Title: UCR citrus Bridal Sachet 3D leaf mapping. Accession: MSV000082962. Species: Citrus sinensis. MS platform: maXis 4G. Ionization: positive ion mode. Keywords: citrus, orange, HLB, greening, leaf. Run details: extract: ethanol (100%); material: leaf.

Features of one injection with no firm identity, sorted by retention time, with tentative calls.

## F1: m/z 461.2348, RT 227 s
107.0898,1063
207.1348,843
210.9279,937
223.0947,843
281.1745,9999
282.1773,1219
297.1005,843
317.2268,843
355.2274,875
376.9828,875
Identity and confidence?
Candidate ion formulas, none certain: C25H34KN4O2+ 0.53. If right, neutral C25H34N4O2, [M+K]+. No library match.

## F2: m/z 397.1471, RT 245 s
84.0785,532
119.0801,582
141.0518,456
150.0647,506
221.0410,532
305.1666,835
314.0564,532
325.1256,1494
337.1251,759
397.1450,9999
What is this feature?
Precursor loses C2H4O2 to 337.1251. Small ions: 119.0801 C4H11N2O2+. No formula scored well. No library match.

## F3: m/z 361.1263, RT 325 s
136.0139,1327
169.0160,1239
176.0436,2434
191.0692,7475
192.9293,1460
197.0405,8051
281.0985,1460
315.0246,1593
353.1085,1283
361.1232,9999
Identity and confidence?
Ion formula probably C19H21O7+. A better scan would help confirm this.

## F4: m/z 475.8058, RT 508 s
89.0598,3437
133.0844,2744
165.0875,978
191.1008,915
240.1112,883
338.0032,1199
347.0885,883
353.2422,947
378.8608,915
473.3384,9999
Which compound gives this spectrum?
Small ions: 89.0598 C4H9O2+. Commonly read as 89.0598 (polyethylene glycol unit), though other structures fit. No formula scored well. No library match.

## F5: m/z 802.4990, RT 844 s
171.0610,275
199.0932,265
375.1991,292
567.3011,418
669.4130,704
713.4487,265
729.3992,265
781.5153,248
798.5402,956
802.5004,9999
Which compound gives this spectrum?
No formula scored well. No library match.
